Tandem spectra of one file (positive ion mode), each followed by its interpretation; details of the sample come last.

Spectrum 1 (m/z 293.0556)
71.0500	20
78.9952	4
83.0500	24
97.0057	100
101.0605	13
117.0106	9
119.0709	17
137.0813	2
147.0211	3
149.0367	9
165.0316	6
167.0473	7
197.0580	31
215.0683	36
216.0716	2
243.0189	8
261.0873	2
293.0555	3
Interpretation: Ion C7H19O8P2+, likely [M+H]+ of C7H18O8P2; structure open. A better scan would help confirm this. Confidence 0.89. Eluted at 107 s.
Fragment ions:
  m/z 71.0500 C4H7O+
  m/z 83.0500 C5H7O+
  m/z 97.0057 CH6O3P+ (loss of C6H13O5P)
  m/z 101.0605 C5H9O2+ (loss of C2H10O6P2)
  m/z 119.0709 C5H11O3+ (loss of C2H8O5P2)
  m/z 149.0367 C5H10O3P+ (loss of C2H9O5P)
  m/z 165.0316 C5H10O4P+ (loss of C2H9O4P)
  m/z 167.0473 C5H12O4P+ (loss of C2H7O4P)
  m/z 197.0580 C6H14O5P+ (loss of CH5O3P)
  m/z 243.0189 C6H13O6P2+ (loss of CH6O2)
  m/z 293.0555 precursor
Possible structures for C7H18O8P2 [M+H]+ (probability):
  CP(=O)(O)OCC(CO)(CO)COP(C)(=O)O: 37%
  something else: 63%

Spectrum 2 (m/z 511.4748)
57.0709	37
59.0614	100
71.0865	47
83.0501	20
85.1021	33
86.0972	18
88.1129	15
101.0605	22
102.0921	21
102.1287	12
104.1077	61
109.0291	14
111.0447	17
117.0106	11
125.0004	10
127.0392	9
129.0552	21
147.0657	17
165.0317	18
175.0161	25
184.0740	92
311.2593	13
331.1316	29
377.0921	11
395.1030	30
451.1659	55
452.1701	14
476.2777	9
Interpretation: Low-mass fragments fit 104.1077 C5H14NO+, 102.1287 C6H16N+, 88.1129 C5H14N+, 86.0972 C5H12N+, 85.1021 C6H13+, 71.0865 C5H11+, 59.0614 C2H7N2+, 57.0709 C4H9+. Eluted at 117 s.

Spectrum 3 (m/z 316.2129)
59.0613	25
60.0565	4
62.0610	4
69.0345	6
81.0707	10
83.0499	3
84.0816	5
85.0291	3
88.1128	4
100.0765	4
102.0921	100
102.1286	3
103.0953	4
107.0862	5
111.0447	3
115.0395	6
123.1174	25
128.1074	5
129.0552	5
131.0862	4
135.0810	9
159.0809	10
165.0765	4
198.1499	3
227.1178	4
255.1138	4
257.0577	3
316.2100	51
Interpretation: Formula candidates: C16H30NO5+ (85% of fragment height). Top candidate: [M+H]+ of C16H29NO5. Assuming C16H30NO5+: main product ions: 165.0765 C6H13O5+, 159.0809 C11H11O+, 135.0810 C9H11O+, 131.0862 C10H11+, 129.0552 C6H9O3+, 128.1074 C7H14NO+, 123.1174 C9H15+, 115.0395 C5H7O3+, 107.0862 C8H11+, 102.0921 C5H12NO+, 88.1128 C5H14N+, 84.0816 C5H10N+, 81.0707 C6H9+, 69.0345 C4H5O+, 62.0610 C2H8NO+. Eluted at 108 s.

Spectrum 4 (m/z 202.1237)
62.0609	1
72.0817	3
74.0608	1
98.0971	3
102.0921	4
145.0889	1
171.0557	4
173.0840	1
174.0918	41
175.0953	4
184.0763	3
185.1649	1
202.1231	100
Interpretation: Best ion formula, uncertain: C13H16NO+. Confidence 0.58. Eluted at 115 s.
Fragment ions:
  m/z 72.0817 C4H10N+ (loss of C9H6O)
  m/z 98.0971 C6H12N+ (loss of C7H4O)
  m/z 102.0921 C5H12NO+ (loss of C8H4)
  m/z 174.0918 C11H12NO+ (loss of C2H4)
  m/z 202.1231 precursor
Possible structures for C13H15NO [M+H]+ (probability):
  6-ethoxy-2,4-dimethylquinoline, CCOc1ccc2nc(C)cc(C)c2c1: 37%
  something else: 63%

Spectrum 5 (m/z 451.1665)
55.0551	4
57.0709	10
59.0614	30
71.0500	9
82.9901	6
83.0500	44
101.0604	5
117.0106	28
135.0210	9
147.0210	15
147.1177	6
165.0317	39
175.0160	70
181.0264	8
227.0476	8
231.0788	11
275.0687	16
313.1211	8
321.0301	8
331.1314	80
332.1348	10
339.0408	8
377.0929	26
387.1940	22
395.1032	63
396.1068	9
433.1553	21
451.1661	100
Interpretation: Best ion formula, uncertain: C19H33O8P2+. Confidence 0.61. Eluted at 113 s.
Fragment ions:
  m/z 55.0551 C4H7+
  m/z 57.0709 C4H9+
  m/z 71.0500 C4H7O+
  m/z 82.9901 H4O3P+
  m/z 83.0500 C5H7O+
  m/z 101.0604 C5H9O2+
  m/z 135.0210 C4H8O3P+
  m/z 147.0210 C5H8O3P+
  m/z 147.1177 C11H15+
  m/z 165.0317 C5H10O4P+
  m/z 175.0160 C6H8O4P+
  m/z 181.0264 C5H10O5P+
  m/z 227.0476 C10H12O4P+
  m/z 231.0788 C10H16O4P+
  m/z 313.1211 C15H22O5P+ (loss of C4H11O3P)
  m/z 321.0301 C11H15O7P2+ (loss of C8H18O)
  m/z 339.0408 C11H17O8P2+ (loss of C8H16)
  m/z 377.0929 C15H23O7P2+ (loss of C4H10O)
  m/z 395.1032 C15H25O8P2+ (loss of C4H8)
  m/z 433.1553 C19H31O7P2+ (loss of H2O)
  m/z 451.1661 precursor

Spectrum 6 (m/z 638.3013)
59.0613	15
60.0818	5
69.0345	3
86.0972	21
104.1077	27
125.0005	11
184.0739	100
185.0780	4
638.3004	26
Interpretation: Low-mass fragments fit 104.1077 C5H14NO+, 86.0972 C5H12N+, 60.0818 C3H10N+, 59.0613 C2H7N2+. Eluted at 118 s.

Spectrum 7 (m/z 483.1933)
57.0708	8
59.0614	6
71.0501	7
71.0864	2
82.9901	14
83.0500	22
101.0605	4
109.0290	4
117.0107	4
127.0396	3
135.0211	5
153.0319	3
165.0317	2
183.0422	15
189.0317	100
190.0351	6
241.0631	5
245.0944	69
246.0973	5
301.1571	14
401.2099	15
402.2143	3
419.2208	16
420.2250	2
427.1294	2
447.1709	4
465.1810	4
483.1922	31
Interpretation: Likely metal adduct ion. Confidence 0.58. Eluted at 116 s.

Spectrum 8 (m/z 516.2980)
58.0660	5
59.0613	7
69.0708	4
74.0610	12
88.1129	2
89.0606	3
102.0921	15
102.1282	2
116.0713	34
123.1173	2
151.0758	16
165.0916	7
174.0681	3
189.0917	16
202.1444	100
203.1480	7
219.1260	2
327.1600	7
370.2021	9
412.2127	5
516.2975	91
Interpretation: [M]+ of C29H42NO7, probably COc1ccc(CC2c3cc(OC)c(OC)cc3CC[N+]2(C)CCC(=O)OCCCCCO)cc1OC. Confidence 0.76. Eluted at 107 s.
Fragment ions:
  m/z 58.0660 C3H8N+
  m/z 69.0708 C5H9+
  m/z 74.0610 C3H8NO+
  m/z 102.0921 C5H12NO+
  m/z 116.0713 C5H10NO2+
  m/z 151.0758 C9H11O2+
  m/z 165.0916 C10H13O2+
  m/z 189.0917 C12H13O2+
  m/z 202.1444 C10H20NO3+
  m/z 327.1600 C20H23O4+ (loss of C9H19NO3)
  m/z 370.2021 C22H28NO4+ (loss of C7H14O3)
  m/z 412.2127 C24H30NO5+ (loss of C5H12O2)
  m/z 516.2975 precursor
Possible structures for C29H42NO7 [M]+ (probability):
  COc1ccc(CC2c3cc(OC)c(OC)cc3CC[N+]2(C)CCC(=O)OCCCCCO)cc1OC: 76%
  something else: 24%

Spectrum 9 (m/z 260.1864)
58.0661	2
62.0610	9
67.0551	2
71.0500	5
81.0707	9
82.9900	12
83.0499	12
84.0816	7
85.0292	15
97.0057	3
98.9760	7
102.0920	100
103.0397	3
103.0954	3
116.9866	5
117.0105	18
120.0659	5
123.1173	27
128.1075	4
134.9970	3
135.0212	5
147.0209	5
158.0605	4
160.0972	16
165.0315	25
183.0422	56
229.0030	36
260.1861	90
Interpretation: Best ion formula, uncertain: C13H26NO4+. Confidence 0.53. Eluted at 108 s.
Fragment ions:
  m/z 62.0610 C2H8NO+ (loss of C11H18O3)
  m/z 71.0500 C4H7O+ (loss of C9H19NO3)
  m/z 81.0707 C6H9+ (loss of C7H17NO4)
  m/z 83.0499 C5H7O+ (loss of C8H19NO3)
  m/z 84.0816 C5H10N+ (loss of C8H16O4)
  m/z 85.0292 C4H5O2+ (loss of C9H21NO2)
  m/z 102.0920 C5H12NO+ (loss of C8H14O3)
  m/z 120.0659 C4H10NO3+ (loss of C9H16O)
  m/z 123.1173 C9H15+ (loss of C4H11NO4)
  m/z 128.1075 C7H14NO+ (loss of C6H12O3)
  m/z 160.0972 C7H14NO3+ (loss of C6H12O)
  m/z 260.1861 precursor

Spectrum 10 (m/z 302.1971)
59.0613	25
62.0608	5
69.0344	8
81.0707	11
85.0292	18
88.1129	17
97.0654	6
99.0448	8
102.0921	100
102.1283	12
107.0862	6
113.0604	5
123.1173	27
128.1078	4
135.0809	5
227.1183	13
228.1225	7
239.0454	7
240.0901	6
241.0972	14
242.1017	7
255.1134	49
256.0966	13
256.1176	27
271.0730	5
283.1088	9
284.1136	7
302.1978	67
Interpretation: Best ion formula, uncertain: C15H28NO5+. Confidence 0.50. Eluted at 109 s.
Fragment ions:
  m/z 62.0608 C2H8NO+
  m/z 69.0344 C4H5O+
  m/z 81.0707 C6H9+
  m/z 85.0292 C4H5O2+
  m/z 88.1129 C5H14N+
  m/z 97.0654 C6H9O+
  m/z 99.0448 C5H7O2+
  m/z 102.0921 C5H12NO+
  m/z 102.1283 C6H16N+
  m/z 107.0862 C8H11+ (loss of C7H17NO5)
  m/z 113.0604 C6H9O2+ (loss of C9H19NO3)
  m/z 123.1173 C9H15+ (loss of C6H13NO5)
  m/z 128.1078 C7H14NO+ (loss of C8H14O4)
  m/z 135.0809 C9H11O+ (loss of C6H17NO4)
  m/z 227.1183 C11H17NO4+•
  m/z 302.1978 precursor
Possible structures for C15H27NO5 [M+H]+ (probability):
  CC1(C)CC(OC(=O)CCC(=O)O)CC(C)(C)N1CCO: 10%
  something else: 90%

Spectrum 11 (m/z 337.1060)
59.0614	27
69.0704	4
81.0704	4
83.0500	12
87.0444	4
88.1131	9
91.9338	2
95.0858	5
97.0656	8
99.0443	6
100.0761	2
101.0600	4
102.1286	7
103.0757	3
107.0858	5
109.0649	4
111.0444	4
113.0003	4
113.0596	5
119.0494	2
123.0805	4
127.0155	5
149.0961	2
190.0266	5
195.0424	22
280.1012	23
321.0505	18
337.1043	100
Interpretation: Low-mass fragments fit 107.0858 C8H11+, 102.1286 C6H16N+, 95.0858 C7H11+, 88.1131 C5H14N+, 87.0444 C4H7O2+, 81.0704 C6H9+, 69.0704 C5H9+, 59.0614 C2H7N2+. Eluted at 111 s.

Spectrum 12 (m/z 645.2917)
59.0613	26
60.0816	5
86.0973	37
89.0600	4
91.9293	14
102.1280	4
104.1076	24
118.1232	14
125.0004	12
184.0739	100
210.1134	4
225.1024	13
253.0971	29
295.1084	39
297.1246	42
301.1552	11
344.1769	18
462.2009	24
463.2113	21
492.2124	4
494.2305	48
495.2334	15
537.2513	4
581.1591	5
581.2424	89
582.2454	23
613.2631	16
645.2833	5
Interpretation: Low-mass fragments fit 118.1232 C6H16NO+, 104.1076 C5H14NO+, 86.0973 C5H12N+, 59.0613 C2H7N2+. Eluted at 125 s.

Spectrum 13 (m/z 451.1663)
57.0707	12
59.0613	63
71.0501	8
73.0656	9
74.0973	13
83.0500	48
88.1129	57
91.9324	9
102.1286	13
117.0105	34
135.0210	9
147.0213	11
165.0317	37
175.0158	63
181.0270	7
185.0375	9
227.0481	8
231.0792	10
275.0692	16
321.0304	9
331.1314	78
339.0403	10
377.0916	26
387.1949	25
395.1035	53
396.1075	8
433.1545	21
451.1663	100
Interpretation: Formula candidates: C21H28N2O7P+ (100% of fragment height). Neutral losses: C4H8 to 395.1035. Low-mass fragments fit 102.1286 C6H16N+, 88.1129 C5H14N+, 74.0973 C4H12N+, 59.0613 C2H7N2+, 57.0707 C4H9+. Eluted at 121 s.

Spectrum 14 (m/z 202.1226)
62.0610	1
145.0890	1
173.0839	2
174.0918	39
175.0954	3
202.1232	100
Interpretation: [M+H]+ of C13H15NO; best candidate, uncertain: 6-ethoxy-2,4-dimethylquinoline, CCOc1ccc2nc(C)cc(C)c2c1. Confidence 0.66. Eluted at 124 s.
Fragment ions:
  m/z 174.0918 C11H12NO+ (loss of C2H4)
  m/z 202.1232 precursor
Possible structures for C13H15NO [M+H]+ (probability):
  6-ethoxy-2,4-dimethylquinoline, CCOc1ccc2nc(C)cc(C)c2c1: 66%
  something else: 34%

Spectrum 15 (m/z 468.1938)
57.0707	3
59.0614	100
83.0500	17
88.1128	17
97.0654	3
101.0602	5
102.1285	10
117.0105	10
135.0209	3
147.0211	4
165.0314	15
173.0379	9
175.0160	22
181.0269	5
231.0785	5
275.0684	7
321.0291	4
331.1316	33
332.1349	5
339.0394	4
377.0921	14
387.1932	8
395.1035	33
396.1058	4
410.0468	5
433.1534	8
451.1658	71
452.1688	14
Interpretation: Formula candidates: C23H31N3NaO4S+ (84% of fragment height). Low-mass fragments fit 102.1285 C6H16N+, 88.1128 C5H14N+, 59.0614 C2H7N2+. Eluted at 118 s.

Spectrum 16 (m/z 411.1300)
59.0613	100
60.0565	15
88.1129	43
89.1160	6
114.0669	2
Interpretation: Formula candidates: C20H19N4O6+ (81% of fragment height). Low-mass fragments fit 88.1129 C5H14N+, 59.0613 C2H7N2+. Eluted at 100 s.

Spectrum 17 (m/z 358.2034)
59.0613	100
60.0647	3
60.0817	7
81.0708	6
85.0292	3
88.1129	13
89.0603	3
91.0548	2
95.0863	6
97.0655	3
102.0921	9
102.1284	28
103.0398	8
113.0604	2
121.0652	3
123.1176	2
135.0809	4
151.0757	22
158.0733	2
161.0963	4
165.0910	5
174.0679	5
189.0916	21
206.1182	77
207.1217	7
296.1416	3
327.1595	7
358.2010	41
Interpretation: Ion formula C21H28NO4+; adduct and structure open. Confidence 1.00. Eluted at 116 s.
Fragment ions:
  m/z 60.0817 C3H10N+
  m/z 81.0708 C6H9+
  m/z 88.1129 C5H14N+
  m/z 95.0863 C7H11+
  m/z 102.0921 C5H12NO+
  m/z 102.1284 C6H16N+
  m/z 103.0398 C4H7O3+
  m/z 135.0809 C9H11O+
  m/z 151.0757 C9H11O2+
  m/z 161.0963 C11H13O+ (loss of C10H15NO3)
  m/z 165.0910 C10H13O2+ (loss of C11H15NO2)
  m/z 189.0916 C12H13O2+ (loss of C9H15NO2)
  m/z 206.1182 C12H16NO2+ (loss of C9H12O2)
  m/z 327.1595 C20H23O4+ (loss of CH5N)
  m/z 358.2010 precursor

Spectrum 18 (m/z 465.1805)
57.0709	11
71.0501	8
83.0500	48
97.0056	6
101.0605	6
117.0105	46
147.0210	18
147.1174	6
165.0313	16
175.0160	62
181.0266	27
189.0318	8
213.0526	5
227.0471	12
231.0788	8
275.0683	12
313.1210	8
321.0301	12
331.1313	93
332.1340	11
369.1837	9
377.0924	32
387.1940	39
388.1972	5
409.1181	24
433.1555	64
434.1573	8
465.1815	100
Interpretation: Best ion formula, uncertain: C20H35O8P2+. Another ion of the same compound would help confirm this. Confidence 0.70. Eluted at 126 s.
Fragment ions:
  m/z 57.0709 C4H9+
  m/z 71.0501 C4H7O+
  m/z 83.0500 C5H7O+
  m/z 97.0056 CH6O3P+
  m/z 101.0605 C5H9O2+
  m/z 147.0210 C5H8O3P+
  m/z 147.1174 C11H15+
  m/z 165.0313 C5H10O4P+
  m/z 175.0160 C6H8O4P+
  m/z 181.0266 C5H10O5P+
  m/z 189.0318 C7H10O4P+
  m/z 227.0471 C10H12O4P+
  m/z 231.0788 C10H16O4P+
  m/z 313.1210 C15H22O5P+ (loss of C5H13O3P)
  m/z 321.0301 C11H15O7P2+ (loss of C9H20O)
  m/z 369.1837 C19H30O5P+ (loss of CH5O3P)
  m/z 377.0924 C15H23O7P2+ (loss of C5H12O)
  m/z 409.1181 C16H27O8P2+ (loss of C4H8)
  m/z 433.1555 C19H31O7P2+ (loss of CH4O)
  m/z 465.1815 precursor

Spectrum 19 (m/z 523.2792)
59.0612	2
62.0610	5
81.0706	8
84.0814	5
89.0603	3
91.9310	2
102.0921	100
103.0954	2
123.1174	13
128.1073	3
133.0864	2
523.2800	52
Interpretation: Low-mass fragments fit 123.1174 C9H15+, 81.0706 C6H9+, 62.0610 C2H8NO+. Eluted at 105 s.

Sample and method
Organism: Homo sapiens
Acquired on: Q-Exactive
Study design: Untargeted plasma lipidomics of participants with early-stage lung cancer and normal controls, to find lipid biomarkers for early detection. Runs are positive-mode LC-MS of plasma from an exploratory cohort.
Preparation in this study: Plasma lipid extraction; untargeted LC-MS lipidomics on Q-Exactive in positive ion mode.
Method: positive mode LC-MS, Q-Exactive
Material: plasma
Clinical group: early-stage lung cancer
Dataset: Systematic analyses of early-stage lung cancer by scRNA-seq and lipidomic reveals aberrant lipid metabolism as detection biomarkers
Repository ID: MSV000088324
